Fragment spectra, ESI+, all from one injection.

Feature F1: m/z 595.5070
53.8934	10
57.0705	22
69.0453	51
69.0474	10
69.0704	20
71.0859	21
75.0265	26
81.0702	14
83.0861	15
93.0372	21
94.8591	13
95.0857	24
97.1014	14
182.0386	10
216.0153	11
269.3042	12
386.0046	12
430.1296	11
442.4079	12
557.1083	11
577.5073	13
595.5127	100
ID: Small ions: 97.1014 C7H13+, 95.0857 C7H11+, 83.0861 C6H11+, 81.0702 C6H9+, 71.0859 C5H11+, 69.0704 C5H9+, 69.0453 C3H5N2+. No formula scored well. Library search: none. Retention time: 24.8 min. Energy setting: 30.

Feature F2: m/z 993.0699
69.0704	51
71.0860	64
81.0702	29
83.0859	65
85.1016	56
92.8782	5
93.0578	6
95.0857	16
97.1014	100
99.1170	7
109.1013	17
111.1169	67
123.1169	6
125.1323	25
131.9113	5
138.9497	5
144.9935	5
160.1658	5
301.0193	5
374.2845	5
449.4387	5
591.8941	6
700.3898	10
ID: Small ions: 125.1323 C9H17+, 123.1169 C9H15+, 111.1169 C8H15+, 109.1013 C8H13+, 99.1170 C7H15+, 97.1014 C7H13+, 95.0857 C7H11+, 85.1016 C6H13+, 83.0859 C6H11+, 81.0702 C6H9+, 71.0860 C5H11+, 69.0704 C5H9+. No formula scored well. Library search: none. Retention time: 24.8 min. Energy setting: 30.

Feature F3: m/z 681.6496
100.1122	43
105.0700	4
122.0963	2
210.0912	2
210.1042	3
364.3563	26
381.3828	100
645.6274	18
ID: Composition C42H85N2O4+; not identified further. Retention time: 24.8 min. Energy setting: 30.

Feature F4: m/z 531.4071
57.0705	34	C4H9+
63.9834	3
69.0452	9
69.0704	10	C5H9+
71.0859	34	C5H11+
73.0288	25	C3H5O2+
77.0061	4	C2H5OS+
83.0289	3
83.0860	8	C6H11+
85.1015	22	C6H13+
95.0859	4	C7H11+
97.0763	4
97.1015	15	C7H13+
102.0135	3
105.0006	100	C3H5O2S+
111.1169	4	C8H15+
123.0108	6	C3H7O3S+
147.0471	6	C6H11O2S+
ID: Likely CCCCCCCCCCCCOC(=O)CCSCCC(=O)OCCCCCCC(O)CCCCC or a close isomer (C30H58O5S, [M+H]+). Likely class: Carboxylic acids and derivatives. Confidence 0.85. Retention time: 24.8 min. Energy setting: 30.
Candidates for C30H58O5S [M+H]+, with the chance of each: Didodecyl 3,3'-sulphinylbispropionate, CCCCCCCCCCCCOC(=O)CC[S+]([O-])CCC(=O)OCCCCCCCCCCCC (30%) | CCCCCCCCCCCCOC(=O)CCSCCC(=O)OCCCCCCC(O)CCCCC (5%) | CCCCCCCCCCCCOC(=O)CCSCC(O)C(=O)OCCCCCCCCCCCC (4%) | CC(C)CCCCCCCCCOC(=O)CC[S+]([O-])CCC(=O)OCCCCCCCCCC(C)C (in silico) (3%) | CCCCCCCCCCCCOC(=O)CCSCCC(=O)OCCCCCCCCCCCCO (in silico) (3%) | other (55%)

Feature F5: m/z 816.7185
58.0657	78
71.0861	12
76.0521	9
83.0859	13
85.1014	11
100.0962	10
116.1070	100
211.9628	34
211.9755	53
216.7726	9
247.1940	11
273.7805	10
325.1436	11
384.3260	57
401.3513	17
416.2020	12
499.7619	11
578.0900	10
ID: Small ions: 116.1070 C6H14NO+, 85.1014 C6H13+, 83.0859 C6H11+, 71.0861 C5H11+. No formula scored well. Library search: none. Retention time: 24.8 min. Energy setting: 30.

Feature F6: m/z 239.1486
55.0016	5
56.0653	6
59.0497	58	C3H7O+
66.0794	7
89.0600	100	C4H9O2+
105.0336	67	C7H5O+
133.0859	32	C6H13O3+
148.1176	6
163.0750	91
163.1102	7
ID: Tentatively pentaethylene glycol, OCCOCCOCCOCCOCCO or a related isomer (C10H22O6, [M+H]+). Confidence 0.62. The spectrum may be mixed. Retention time: 24.8 min. Energy setting: 30.
Candidates for C10H22O6 [M+H]+, with the chance of each: pentaethylene glycol, OCCOCCOCCOCCOCCO (26%) | other (74%)

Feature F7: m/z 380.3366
72.9207	19
82.8902	20
89.0599	100
93.9933	17
133.0855	45
161.8179	22
177.1118	25
195.1223	62	C8H19O5+
214.2203	24
216.9128	23
223.1736	19
356.1458	22
ID: Likely 3,6,9,12-Tetraoxatetracosan-1-ol, CCCCCCCCCCCCOCCOCCOCCOCCO or a close isomer (C20H42O5, [M+NH4]+). Likely class: Organooxygen compounds. Confidence 0.83. Retention time: 24.8 min. Energy setting: 30.
Candidates for C20H42O5 [M+NH4]+, with the chance of each: 3,6,9,12-Tetraoxatetracosan-1-ol, CCCCCCCCCCCCOCCOCCOCCOCCO (83%) | other (17%)

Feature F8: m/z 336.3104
57.0704	26	C4H9+
64.8876	13
71.0860	15	C5H11+
81.0702	16	C6H9+
85.1011	17	C6H13+
89.0600	72
133.0856	15
151.0963	41	C6H15O4+
161.7951	12
211.9607	100
ID: Composition C18H42NO4+; not identified further. Likely class: Organooxygen compounds. Confidence 0.98. Retention time: 24.8 min. Energy setting: 30.

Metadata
Instrument: Thermo Q Exactive HF-X Orbitrap
Run type: pooled QC
Method: reversed phase C30, polarity switching
This injection: material: Blood (plasma); chromatography: Reversed phase; Thermo Accucore C30 (150 x 2.1 mm, 2.6 µm); sec fraction: QC Pool
Study: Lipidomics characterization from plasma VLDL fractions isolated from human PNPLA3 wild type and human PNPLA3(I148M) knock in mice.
